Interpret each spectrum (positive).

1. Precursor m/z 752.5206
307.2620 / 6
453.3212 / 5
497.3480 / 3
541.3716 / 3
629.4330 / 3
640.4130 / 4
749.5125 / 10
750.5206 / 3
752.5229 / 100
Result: Ion formula probably C40H76NNaO8P+. Retention 12.7 min.

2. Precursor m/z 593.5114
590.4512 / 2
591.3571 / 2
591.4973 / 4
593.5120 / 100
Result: Ion formula probably C37H69O5+. A better scan would help confirm this. Retention 12.9 min.

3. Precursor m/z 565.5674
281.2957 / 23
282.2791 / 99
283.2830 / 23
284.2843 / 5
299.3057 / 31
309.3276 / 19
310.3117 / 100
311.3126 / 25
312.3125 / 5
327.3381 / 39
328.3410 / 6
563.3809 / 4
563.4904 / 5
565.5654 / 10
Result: [M+H]+ of C36H72N2O2; probably N-[2-(hexadecanoylamino)ethyl]octadecanamide, CCCCCCCCCCCCCCCCCC(=O)NCCNC(=O)CCCCCCCCCCCCCCC or a near isomer. Estimated probability 0.73. Retention 13.0 min.
Structure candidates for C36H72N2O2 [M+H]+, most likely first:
  N-[2-(hexadecanoylamino)ethyl]octadecanamide, CCCCCCCCCCCCCCCCCC(=O)NCCNC(=O)CCCCCCCCCCCCCCC 0.73
  none of these 0.27
Peak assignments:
  281.2957: C18H37N2+
  282.2791: C18H36NO+
  299.3057: C18H39N2O+
  309.3276: C20H41N2+
  310.3117: C20H40NO+
  327.3381: C20H43N2O+
  565.5654: C36H73N2O2+ precursor

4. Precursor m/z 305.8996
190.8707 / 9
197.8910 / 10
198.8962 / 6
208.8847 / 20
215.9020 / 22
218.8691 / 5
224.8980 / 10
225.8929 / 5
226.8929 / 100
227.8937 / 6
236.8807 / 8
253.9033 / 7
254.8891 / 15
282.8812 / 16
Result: Reads as inorganic or metal-containing ion. Estimated probability 0.80. Retention 13.3 min.

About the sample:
Instrument: maXis
Preparation in this study: Standard ethanol extraction; C18 reversed-phase UHPLC, Bruker maXis Impact QTOF, positive polarity LC-MS/MS.
Method: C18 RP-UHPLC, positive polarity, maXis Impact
Material: standard mix
Run type: standard
Dataset: GFOP - Food - Plate18 fermentedLQ
